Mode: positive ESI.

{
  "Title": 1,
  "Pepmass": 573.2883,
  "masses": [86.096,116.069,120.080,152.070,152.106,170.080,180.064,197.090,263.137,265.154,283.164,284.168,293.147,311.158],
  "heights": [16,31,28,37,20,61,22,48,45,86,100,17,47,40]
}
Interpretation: By mass alone: 120.080 C8H10N+, 86.096 C5H12N+. Commonly read as 120.080 (phenylalanine immonium), 86.096 (leucine or isoleucine immonium), though other structures fit. Retention time: 4.4 min.

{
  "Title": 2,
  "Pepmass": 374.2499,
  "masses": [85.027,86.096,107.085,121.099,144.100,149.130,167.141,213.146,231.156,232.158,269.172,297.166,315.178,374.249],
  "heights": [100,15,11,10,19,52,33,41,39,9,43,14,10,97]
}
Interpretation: By mass alone: 107.085 C8H11+, 86.096 C5H12N+, 85.027 C4H5O2+. Commonly read as 86.096 (leucine or isoleucine immonium), though other structures fit. Retention time: 4.3 min.

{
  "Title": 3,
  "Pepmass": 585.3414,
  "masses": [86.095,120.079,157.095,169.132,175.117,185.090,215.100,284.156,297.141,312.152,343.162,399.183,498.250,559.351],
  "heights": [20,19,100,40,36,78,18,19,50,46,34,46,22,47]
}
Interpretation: By mass alone: 86.095 C5H12N+. Commonly read as 86.095 (leucine or isoleucine immonium), though other structures fit. Retention time: 4.2 min.

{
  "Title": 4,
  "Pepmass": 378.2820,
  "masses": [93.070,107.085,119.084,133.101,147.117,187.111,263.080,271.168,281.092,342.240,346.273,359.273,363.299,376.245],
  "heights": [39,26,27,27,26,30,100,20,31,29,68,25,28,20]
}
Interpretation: By mass alone: 133.101 C10H13+, 107.085 C8H11+, 93.070 C7H9+. Retention time: 4.8 min.

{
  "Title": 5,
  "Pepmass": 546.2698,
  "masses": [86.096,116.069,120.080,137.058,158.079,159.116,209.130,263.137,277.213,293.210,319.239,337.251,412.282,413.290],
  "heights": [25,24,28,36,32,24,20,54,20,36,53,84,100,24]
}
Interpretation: By mass alone: 159.116 C12H15+, 120.080 C8H10N+, 116.069 C5H10NO2+, 86.096 C5H12N+. Commonly read as 120.080 (phenylalanine immonium), 86.096 (leucine or isoleucine immonium), though other structures fit. Retention time: 4.5 min.

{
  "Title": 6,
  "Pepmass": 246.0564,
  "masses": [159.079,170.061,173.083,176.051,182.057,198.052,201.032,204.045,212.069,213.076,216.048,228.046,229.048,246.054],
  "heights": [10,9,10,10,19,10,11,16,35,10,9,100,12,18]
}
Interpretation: Tentative composition C13H12NO2S+. This scan alone may not settle the call. Retention time: 4.3 min.
Possible structures for C13H11NO2S [M+H]+ (probability): 2-(2-aminophenyl)sulfanylbenzoic acid, Nc1ccccc1Sc1ccccc1C(=O)O (10%); 2-methyl-10H-phenothiazine 5,5-dioxide, Cc1ccc2c(c1)Nc1ccccc1S2(=O)=O (3%); O=C(O)c1cc2n(c1-c1ccccc1)CSC2 (3%); other (84%)
Annotated peaks: 159.079: C11H11O+ (loss of C2HNOS); 176.051: C10H10NS+ (loss of C3H2O2); 212.069: C13H10NO2+ (loss of H2S); 213.076: C13H11NO2+•; 216.048: C12H10NOS+ (loss of CH2O); 228.046: C13H10NOS+ (loss of H2O); 246.054: precursor

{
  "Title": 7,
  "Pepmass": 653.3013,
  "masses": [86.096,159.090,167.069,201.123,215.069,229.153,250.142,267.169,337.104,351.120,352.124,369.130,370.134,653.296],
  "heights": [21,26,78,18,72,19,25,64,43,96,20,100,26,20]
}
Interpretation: Ranked ion formulas (unconfirmed): C33H46N2NaO10+, score 0.08. By mass alone: 159.090 C10H11N2+, 86.096 C5H12N+. Commonly read as 159.090 (tryptophan immonium), 86.096 (leucine or isoleucine immonium), though other structures fit. Retention time: 4.3 min.

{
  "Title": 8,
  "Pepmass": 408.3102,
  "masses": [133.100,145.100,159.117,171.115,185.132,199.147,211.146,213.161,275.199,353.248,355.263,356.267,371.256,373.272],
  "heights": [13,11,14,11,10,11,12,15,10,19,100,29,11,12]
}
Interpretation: [M+NH4]+ of C24H38O4; a weak lead is 7alpha-hydroxy-3-oxo-5beta-cholan-24-oate, CC(CCC(=O)O)C1CCC2C3C(O)CC4CC(=O)CCC4(C)C3CCC12C or something close to it. Class: Steroids and steroid derivatives. This scan alone may not settle the call. Retention time: 4.7 min.
Possible structures for C24H38O4 [M+NH4]+ (probability): Apocholic acid, CC(CCC(=O)O)C1CCC2=C3CCC4CC(O)CCC4(C)C3CC(O)C21C (30%); 7alpha-hydroxy-3-oxo-5beta-cholan-24-oate, CC(CCC(=O)O)C1CCC2C3C(O)CC4CC(=O)CCC4(C)C3CCC12C (10%); other (60%)
Annotated peaks: 133.100: C10H13+; 145.100: C11H13+; 171.115: C13H15+; 185.132: C14H17+; 199.147: C15H19+; 211.146: C16H19+; 275.199: C18H27O2+; 355.263: C24H35O2+ (loss of 2 H2O + NH3); 373.272: C24H37O3+ (loss of H2O + NH3)

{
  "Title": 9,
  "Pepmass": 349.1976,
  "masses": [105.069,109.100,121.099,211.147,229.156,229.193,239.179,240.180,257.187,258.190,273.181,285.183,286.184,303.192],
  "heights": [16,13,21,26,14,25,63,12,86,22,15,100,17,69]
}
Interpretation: Tentative composition C20H29O5+. Another ion of the same compound would help confirm this. Retention time: 4.3 min.

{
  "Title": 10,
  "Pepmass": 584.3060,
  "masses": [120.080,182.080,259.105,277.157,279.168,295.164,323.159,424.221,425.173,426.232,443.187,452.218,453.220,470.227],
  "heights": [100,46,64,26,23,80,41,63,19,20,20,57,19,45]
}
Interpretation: By mass alone: 120.080 C8H10N+. Commonly read as 120.080 (phenylalanine immonium), though other structures fit. Retention time: 4.5 min.

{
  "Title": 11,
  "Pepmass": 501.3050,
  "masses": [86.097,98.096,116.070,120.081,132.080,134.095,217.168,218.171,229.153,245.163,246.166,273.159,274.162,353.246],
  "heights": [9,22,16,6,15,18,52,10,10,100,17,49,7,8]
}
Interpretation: By mass alone: 134.095 C9H12N+, 132.080 C9H10N+, 116.070 C5H10NO2+, 98.096 C6H12N+, 86.097 C5H12N+. Retention time: 4.5 min.

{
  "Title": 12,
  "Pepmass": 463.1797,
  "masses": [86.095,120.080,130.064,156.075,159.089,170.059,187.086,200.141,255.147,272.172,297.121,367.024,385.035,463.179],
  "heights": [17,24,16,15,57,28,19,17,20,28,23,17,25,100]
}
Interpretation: By mass alone: 130.064 C9H8N+, 120.080 C8H10N+. Commonly read as 130.064 (indole methylene), 120.080 (phenylalanine immonium), though other structures fit. Retention time: 4.3 min.

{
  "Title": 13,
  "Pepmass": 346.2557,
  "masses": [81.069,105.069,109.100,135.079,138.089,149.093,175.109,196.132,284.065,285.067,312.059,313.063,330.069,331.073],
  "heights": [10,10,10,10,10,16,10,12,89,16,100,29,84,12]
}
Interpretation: Tentative composition C18H36NO5+. This scan alone may not settle the call. Some main peaks are unassigned, so the spectrum may be mixed. Retention time: 4.2 min.

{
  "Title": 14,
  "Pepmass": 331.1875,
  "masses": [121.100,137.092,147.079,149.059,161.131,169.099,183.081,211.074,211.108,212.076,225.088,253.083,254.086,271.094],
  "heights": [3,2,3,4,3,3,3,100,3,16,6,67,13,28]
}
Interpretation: Tentative composition C20H27O4+. This scan alone may not settle the call. Some main peaks are unassigned, so the spectrum may be mixed. Retention time: 4.3 min.

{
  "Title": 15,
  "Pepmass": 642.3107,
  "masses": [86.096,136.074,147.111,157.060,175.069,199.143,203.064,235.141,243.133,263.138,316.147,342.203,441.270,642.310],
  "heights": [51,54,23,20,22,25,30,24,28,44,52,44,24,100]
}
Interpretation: By mass alone: 157.060 C6H9N2O3+, 147.111 C6H15N2O2+, 86.096 C5H12N+. Commonly read as 86.096 (leucine or isoleucine immonium), though other structures fit. Retention time: 4.4 min.

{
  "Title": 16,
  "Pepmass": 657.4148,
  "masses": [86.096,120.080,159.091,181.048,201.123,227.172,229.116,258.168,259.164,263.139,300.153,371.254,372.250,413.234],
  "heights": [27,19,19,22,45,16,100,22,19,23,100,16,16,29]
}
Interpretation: Tentative composition C31H57N6O9+. Retention time: 4.4 min.
Annotated peaks: 86.096: C5H12N+; 120.080: C8H10N+; 159.091: C10H11N2+; 201.123: C9H17N2O3+; 229.116: C10H17N2O4+; 258.168: C13H24NO4+; 259.164: C12H23N2O4+; 263.139: C14H19N2O3+; 300.153: C13H22N3O5+; 413.234: C14H33N6O8+

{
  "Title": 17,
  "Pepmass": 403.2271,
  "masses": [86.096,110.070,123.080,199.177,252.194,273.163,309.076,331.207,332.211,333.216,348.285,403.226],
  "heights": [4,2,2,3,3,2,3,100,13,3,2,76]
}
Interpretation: Ion C18H36NaO8+, likely [M+Na]+ of C18H36O8; structure open. Retention time: 4.4 min.
Possible structures for C18H36O8 [M+Na]+ (probability): CC(O)COC(C)COC(C)COC(C)COC(C)COCCC(=O)O (30%); CCC(C)COCCOCCOCCOCCOCCOCCC(=O)O (12%); CC(O)COC(C)COC(C)COC(C)COC(C)COC(C)C(=O)O (in silico) (3%); other (55%)
Annotated peaks: 331.207: C15H32NaO6+ (loss of C3H4O2); 403.226: precursor

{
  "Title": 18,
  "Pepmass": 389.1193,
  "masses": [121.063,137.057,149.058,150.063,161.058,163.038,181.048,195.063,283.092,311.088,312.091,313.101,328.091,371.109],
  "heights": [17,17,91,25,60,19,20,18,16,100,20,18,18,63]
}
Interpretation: Neutral losses: H2O to 371.109. Retention time: 4.2 min.

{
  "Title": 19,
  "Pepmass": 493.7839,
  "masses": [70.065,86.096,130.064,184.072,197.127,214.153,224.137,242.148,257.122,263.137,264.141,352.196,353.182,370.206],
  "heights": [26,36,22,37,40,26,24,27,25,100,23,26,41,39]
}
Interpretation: By mass alone: 130.064 C9H8N+, 86.096 C5H12N+, 70.065 C4H8N+. Commonly read as 130.064 (indole methylene), 70.065 (proline immonium), though other structures fit. Retention time: 4.4 min.

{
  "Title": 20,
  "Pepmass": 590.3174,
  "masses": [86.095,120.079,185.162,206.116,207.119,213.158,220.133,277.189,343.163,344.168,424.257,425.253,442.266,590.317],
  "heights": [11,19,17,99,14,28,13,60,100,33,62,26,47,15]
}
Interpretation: Tentative composition C34H44N3O6+. Retention time: 4.4 min.
Possible structures for C34H43N3O6 [M+H]+ (probability): O=C(CCc1ccc(O)cc1)NCCCCN(CCCNC(=O)CCc1ccc(O)cc1)C(=O)CCc1ccc(O)cc1 (in silico) (14%); other (86%)
Annotated peaks: 86.095: C5H12N+; 120.079: C8H10N+; 206.116: C12H16NO2+; 213.158: C11H21N2O2+; 220.133: C13H18NO2+; 277.189: C16H25N2O2+; 343.163: C19H23N2O4+; 424.257: C25H34N3O3+; 425.253: C26H35NO4+•; 442.266: C25H36N3O4+; 590.317: precursor

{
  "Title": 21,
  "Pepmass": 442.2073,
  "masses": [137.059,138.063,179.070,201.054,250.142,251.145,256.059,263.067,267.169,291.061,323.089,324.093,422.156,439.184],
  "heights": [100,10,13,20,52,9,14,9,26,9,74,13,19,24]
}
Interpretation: Unknown. Retention time: 4.4 min.

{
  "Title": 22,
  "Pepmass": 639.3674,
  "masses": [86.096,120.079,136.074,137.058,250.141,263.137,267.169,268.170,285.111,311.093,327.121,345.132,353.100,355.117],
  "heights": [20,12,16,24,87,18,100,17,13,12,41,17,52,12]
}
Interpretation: By mass alone: 86.096 C5H12N+. Commonly read as 86.096 (leucine or isoleucine immonium), though other structures fit. Retention time: 4.4 min.

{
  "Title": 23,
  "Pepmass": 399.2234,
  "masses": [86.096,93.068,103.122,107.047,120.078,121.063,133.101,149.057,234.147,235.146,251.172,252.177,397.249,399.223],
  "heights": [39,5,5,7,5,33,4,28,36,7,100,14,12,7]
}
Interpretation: By mass alone: 103.122 C5H15N2+, 86.096 C5H12N+. Commonly read as 86.096 (leucine or isoleucine immonium), though other structures fit. Retention time: 4.2 min.

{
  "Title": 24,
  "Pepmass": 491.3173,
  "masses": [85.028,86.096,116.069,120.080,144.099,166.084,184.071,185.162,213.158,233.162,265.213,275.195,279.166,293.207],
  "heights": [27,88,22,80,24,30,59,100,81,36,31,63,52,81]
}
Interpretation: By mass alone: 120.080 C8H10N+, 86.096 C5H12N+, 85.028 C4H5O2+. Commonly read as 120.080 (phenylalanine immonium), though other structures fit. Retention time: 4.2 min.

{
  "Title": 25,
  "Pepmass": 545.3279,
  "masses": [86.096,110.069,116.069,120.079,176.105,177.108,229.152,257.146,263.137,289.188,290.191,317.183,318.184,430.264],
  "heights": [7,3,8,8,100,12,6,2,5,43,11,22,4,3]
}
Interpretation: Ion C29H45N4O6+, likely [M+H]+ of C29H44N4O6; structure open. Retention time: 4.2 min.
Annotated peaks: 86.096: C5H12N+; 176.105: C9H12N4+•; 263.137: C14H19N2O3+; 317.183: C18H25N2O3+

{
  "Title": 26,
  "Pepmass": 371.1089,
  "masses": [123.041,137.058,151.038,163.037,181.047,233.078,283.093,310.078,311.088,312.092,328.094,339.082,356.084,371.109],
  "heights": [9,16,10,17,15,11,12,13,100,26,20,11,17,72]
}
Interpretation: Tentative composition C20H19O7+. This scan alone may not settle the call. Retention time: 4.2 min.
Annotated peaks: 137.058: C8H9O2+; 151.038: C8H7O3+; 163.037: C9H7O3+; 311.088: C18H15O5+ (loss of C2H4O2); 371.109: precursor

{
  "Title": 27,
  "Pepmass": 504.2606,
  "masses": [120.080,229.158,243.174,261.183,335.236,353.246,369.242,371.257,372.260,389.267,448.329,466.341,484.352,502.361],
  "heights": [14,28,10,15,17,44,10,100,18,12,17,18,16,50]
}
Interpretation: Tentative composition C24H42NO8S+. This scan alone may not settle the call. Some main peaks are unassigned, so the spectrum may be mixed. Retention time: 4.5 min.

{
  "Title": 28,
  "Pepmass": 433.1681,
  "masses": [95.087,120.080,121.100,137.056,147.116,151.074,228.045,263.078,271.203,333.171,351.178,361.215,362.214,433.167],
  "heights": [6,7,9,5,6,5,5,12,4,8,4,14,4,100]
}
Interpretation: By mass alone: 147.116 C11H15+, 120.080 C8H10N+. Commonly read as 120.080 (phenylalanine immonium), though other structures fit. Retention time: 4.2 min.

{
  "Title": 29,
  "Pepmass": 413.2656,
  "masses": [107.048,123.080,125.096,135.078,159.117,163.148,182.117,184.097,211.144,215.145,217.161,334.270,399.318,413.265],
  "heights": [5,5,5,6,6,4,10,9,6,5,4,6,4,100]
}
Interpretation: Tentative composition C24H38NaO4+. This scan alone may not settle the call. Retention time: 4.7 min.

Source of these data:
Species: Mus musculus
MS platform: maXis
Preparation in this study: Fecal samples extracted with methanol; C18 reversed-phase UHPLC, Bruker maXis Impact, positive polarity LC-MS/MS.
Run details: extract: methanol; material: feces; method: C18 RP-UHPLC, positive mode, maXis Impact
Data set: SEED Mouse Fecal
Repository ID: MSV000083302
